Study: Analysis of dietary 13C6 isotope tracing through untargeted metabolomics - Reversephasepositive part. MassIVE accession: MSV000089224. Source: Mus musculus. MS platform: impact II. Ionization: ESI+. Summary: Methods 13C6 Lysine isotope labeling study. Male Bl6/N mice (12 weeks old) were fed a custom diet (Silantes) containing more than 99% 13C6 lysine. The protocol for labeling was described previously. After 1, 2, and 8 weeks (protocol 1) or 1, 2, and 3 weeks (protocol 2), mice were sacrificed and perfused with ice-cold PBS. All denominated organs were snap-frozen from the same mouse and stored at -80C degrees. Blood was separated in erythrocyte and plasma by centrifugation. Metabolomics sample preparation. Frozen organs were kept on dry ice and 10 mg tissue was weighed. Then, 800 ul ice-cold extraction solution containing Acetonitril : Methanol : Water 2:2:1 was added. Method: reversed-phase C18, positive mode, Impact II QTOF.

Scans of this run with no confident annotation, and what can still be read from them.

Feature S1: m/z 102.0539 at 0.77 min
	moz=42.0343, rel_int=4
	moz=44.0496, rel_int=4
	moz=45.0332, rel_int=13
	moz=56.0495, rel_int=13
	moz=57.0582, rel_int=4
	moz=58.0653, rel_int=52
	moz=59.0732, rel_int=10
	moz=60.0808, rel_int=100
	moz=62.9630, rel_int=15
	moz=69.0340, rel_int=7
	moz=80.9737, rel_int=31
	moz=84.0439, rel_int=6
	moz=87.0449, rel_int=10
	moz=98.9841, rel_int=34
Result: Tentative composition C4H8NO2+. Possibly formed in the source. Some main peaks are unassigned, so the spectrum may be mixed.

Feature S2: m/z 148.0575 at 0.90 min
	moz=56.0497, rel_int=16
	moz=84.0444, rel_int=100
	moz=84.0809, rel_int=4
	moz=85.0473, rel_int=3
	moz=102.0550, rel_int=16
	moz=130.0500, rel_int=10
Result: No confident match or formula.

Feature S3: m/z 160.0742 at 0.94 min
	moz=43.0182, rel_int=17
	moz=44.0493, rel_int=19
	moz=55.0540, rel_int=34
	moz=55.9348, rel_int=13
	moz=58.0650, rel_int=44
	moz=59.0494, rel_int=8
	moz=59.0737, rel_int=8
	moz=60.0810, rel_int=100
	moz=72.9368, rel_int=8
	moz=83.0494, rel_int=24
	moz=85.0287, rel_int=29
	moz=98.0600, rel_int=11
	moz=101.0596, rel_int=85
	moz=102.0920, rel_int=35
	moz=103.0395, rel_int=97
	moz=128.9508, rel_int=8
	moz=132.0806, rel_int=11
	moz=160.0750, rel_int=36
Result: Tentative composition C10H10NO+. Possibly formed in the source.

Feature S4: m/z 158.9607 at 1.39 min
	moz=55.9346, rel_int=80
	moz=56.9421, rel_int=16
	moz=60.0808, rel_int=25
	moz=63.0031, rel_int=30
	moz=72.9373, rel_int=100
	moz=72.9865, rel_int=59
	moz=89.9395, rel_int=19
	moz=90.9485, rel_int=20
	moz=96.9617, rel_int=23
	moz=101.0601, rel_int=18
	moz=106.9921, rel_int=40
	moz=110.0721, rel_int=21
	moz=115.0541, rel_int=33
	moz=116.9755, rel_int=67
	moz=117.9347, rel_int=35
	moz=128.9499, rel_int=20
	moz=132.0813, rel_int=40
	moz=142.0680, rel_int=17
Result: Reads as inorganic or metal-containing ion.

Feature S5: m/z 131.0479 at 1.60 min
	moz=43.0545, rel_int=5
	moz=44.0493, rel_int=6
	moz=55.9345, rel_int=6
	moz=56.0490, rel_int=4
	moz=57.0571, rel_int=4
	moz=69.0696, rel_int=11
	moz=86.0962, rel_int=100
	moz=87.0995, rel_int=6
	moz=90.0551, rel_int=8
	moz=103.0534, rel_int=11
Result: Losses from the precursor: CO to 103.0534. By mass alone: 103.0534 C8H7+, 69.0696 C5H9+.

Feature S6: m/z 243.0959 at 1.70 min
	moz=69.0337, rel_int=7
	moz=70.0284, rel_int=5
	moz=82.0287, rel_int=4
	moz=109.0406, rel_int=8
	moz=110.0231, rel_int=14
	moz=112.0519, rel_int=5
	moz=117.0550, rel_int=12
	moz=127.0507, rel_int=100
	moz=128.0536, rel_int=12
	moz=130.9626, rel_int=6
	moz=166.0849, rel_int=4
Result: Likely Thymidine, Cc1cn(C2CC(O)C(CO)O2)c(=O)[nH]c1=O (C10H14N2O5, [M+H]+).
Ranked candidates for C10H14N2O5 [M+H]+: Thymidine, Cc1cn(C2CC(O)C(CO)O2)c(=O)[nH]c1=O 0.75 | CC=C1C(=O)NC(=O)N1C1CC(O)C(CO)O1 0.04 | other 0.21
Peak formulas, by exact mass: 69.0337 C4H5O+ | 70.0284 C3H4NO+ | 82.0287 C4H4NO+ | 110.0231 C5H4NO2+ | 117.0550 C5H9O3+ (piece *C1CC(O)C(CO)O1) | 127.0507 C5H7N2O2+ (piece *n1cc(C)c(=O)[nH]c1=O)

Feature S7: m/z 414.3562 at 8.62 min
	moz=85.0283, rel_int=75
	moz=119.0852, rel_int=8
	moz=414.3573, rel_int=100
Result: Tentative composition C24H48NO4+. Class: Fatty Acyls.
Peak formulas, by exact mass: 85.0283 C4H5O2+ | 119.0852 C9H11+ | 414.3573 precursor

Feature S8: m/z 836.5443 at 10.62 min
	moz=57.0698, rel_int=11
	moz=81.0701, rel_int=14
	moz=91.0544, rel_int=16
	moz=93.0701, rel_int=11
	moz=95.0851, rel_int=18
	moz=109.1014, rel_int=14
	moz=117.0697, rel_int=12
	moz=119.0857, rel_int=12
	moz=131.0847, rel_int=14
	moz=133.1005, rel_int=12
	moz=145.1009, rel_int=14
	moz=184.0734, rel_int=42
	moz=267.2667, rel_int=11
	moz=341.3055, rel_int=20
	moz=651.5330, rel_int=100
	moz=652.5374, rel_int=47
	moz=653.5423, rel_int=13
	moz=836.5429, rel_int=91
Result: By mass alone: 145.1009 C11H13+, 133.1005 C10H13+, 131.0847 C10H11+, 119.0857 C9H11+, 117.0697 C9H9+, 109.1014 C8H13+, 95.0851 C7H11+, 93.0701 C7H9+, 91.0544 C7H7+, 81.0701 C6H9+, 57.0698 C4H9+. Possible markers: 91.0544 (benzyl or tropylium).

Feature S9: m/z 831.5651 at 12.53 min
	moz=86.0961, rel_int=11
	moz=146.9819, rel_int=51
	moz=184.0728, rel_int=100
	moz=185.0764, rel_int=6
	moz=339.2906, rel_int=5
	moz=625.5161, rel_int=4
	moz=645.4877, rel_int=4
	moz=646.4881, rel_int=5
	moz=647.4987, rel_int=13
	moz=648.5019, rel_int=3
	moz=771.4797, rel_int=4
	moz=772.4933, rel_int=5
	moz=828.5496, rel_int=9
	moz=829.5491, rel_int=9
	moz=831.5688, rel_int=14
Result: Composition C46H82NNaO8P+; not identified further. What was isolated is the M+1 isotope of that ion.

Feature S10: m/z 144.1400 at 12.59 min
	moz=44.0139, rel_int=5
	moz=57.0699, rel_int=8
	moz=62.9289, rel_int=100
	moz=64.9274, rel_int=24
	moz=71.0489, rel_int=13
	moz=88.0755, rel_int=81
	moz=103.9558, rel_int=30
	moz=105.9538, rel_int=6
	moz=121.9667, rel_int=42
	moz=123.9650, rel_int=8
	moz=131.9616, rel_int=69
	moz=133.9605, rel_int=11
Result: By mass alone: 88.0755 C4H10NO+, 57.0699 C4H9+.

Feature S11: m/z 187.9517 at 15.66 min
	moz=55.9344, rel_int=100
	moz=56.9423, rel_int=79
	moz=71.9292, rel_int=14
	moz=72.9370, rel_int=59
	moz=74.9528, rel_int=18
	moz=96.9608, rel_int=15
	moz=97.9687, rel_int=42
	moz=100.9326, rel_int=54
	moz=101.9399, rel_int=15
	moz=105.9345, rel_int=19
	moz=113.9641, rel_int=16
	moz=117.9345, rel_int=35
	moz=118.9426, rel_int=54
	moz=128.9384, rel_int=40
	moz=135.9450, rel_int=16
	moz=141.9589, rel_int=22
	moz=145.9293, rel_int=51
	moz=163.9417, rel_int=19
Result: Reads as inorganic or metal-containing ion.

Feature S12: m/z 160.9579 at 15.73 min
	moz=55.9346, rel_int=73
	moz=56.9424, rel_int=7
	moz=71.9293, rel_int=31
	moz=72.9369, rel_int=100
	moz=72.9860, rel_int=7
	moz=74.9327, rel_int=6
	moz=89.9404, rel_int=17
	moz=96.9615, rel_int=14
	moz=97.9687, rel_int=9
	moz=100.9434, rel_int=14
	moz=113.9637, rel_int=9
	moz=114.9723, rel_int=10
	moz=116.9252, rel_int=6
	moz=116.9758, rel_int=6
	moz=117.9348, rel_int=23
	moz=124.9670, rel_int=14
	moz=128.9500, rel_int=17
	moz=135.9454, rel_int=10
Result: Reads as inorganic or metal-containing ion.

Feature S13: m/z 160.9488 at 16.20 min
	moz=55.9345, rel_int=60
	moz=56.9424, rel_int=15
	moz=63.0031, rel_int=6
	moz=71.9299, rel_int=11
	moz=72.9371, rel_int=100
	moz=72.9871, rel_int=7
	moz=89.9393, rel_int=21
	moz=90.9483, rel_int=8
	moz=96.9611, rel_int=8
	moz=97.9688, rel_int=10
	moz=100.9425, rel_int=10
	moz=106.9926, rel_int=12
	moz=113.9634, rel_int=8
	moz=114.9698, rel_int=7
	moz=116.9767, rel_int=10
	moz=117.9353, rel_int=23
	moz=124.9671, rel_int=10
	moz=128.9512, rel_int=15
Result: Reads as inorganic or metal-containing ion.
